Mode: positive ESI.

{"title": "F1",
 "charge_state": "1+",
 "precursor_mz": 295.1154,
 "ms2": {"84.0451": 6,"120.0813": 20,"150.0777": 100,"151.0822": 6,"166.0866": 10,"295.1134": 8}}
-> Ion formula probably C11H15N6O4+. Confidence 0.56. Elutes at 5.5 min.
Chance of each structure for C11H14N6O4 [M+H]+: CNc1ncnc2c1ncn2C1OC(C(=O)O)C(N)C1O: 16%; CC(O)C(NC(=O)N(C)c1ncnc2nc[nH]c12)C(=O)O: 4%; other: 80%

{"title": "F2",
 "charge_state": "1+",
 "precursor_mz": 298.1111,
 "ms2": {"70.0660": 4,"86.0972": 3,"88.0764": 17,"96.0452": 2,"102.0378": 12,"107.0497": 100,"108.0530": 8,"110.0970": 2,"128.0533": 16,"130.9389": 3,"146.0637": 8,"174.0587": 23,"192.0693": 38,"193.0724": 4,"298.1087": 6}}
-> Ion formula probably C14H20NO4S+. Confidence 0.55. Elutes at 5.5 min.

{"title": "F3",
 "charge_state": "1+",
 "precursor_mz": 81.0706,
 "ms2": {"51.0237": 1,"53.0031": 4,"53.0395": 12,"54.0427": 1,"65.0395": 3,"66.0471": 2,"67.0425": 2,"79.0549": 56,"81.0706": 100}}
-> Mass differences fit C2H4 to 53.0395. Low-mass fragments fit 79.0549 C6H7+. Elutes at 5.5 min.

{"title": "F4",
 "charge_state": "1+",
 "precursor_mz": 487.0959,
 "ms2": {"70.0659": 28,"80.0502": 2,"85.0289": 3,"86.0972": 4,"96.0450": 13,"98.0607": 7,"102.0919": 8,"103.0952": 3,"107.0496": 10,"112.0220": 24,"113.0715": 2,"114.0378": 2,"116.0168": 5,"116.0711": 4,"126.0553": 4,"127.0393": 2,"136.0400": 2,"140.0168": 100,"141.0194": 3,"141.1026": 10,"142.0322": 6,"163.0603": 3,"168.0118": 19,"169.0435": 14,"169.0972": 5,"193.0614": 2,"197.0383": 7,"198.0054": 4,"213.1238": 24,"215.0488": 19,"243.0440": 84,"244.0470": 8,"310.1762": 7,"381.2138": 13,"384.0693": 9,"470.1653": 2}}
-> Low-mass fragments fit 141.1026 C7H13N2O+, 107.0496 C7H7O+, 96.0450 C5H6NO+. Tentative formulas, best first: C26H19N2O6S+ (76% of fragment height). Elutes at 5.5 min.

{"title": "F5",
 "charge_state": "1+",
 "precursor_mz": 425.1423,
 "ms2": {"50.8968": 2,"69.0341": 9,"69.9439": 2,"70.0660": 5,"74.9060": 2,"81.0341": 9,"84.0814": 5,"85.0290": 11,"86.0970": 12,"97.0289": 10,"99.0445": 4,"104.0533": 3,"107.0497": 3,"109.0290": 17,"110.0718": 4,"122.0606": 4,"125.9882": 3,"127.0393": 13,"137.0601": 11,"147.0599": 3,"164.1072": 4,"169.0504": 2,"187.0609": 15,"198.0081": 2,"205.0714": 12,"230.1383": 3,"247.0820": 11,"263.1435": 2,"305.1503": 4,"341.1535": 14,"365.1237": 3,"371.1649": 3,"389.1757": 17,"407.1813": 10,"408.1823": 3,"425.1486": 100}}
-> Low-mass fragments fit 127.0393 C6H7O3+, 109.0290 C6H5O2+, 86.0970 C5H12N+. Often a marker: 86.0970 (leucine or isoleucine immonium); isomers are possible. Elutes at 5.5 min.

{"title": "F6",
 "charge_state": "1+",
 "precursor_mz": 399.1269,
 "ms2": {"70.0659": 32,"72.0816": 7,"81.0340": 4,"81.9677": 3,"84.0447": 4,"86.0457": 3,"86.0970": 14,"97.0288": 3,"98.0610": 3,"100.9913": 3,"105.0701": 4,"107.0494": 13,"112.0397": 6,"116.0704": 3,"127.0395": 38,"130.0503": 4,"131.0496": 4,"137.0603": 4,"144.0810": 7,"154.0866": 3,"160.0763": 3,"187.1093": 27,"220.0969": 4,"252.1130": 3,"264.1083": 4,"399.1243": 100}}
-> Low-mass fragments fit 127.0395 C6H7O3+, 107.0494 C7H7O+, 86.0970 C5H12N+. Often a marker: 86.0970 (leucine or isoleucine immonium); isomers are possible. Elutes at 5.5 min.

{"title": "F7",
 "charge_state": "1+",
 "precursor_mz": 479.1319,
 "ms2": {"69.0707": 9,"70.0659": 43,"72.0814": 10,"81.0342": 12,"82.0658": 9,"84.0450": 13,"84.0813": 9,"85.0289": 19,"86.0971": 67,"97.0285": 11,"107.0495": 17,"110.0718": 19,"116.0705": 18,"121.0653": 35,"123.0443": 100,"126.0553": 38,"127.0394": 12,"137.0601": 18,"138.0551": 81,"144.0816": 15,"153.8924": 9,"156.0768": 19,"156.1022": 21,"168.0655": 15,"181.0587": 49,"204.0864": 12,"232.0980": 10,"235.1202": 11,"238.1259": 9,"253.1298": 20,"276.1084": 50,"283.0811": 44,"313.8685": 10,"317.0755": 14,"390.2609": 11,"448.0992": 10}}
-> Low-mass fragments fit 138.0551 C7H8NO2+, 123.0443 C7H7O2+, 86.0971 C5H12N+. Often a marker: 86.0971 (leucine or isoleucine immonium); isomers are possible. Elutes at 5.5 min.

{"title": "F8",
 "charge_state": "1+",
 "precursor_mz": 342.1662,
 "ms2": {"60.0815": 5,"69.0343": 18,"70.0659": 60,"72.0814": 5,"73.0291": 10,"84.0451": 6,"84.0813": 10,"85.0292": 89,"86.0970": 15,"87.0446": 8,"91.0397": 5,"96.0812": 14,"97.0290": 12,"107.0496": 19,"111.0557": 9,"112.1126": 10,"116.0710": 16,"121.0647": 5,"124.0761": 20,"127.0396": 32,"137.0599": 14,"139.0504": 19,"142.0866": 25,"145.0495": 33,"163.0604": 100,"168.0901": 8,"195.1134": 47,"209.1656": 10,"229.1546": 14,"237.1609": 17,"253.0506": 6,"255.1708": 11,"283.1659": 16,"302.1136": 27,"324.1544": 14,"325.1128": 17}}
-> Low-mass fragments fit 142.0866 C7H12NO2+, 127.0396 C6H7O3+, 85.0292 C4H5O2+. Often a marker: 85.0292 (the acylcarnitine marker); isomers are possible. Elutes at 5.6 min.

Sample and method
Organism or sample type: Cyrtopodium glutiniferum
Mass spectrometer: Q Exactive Plus
Preparation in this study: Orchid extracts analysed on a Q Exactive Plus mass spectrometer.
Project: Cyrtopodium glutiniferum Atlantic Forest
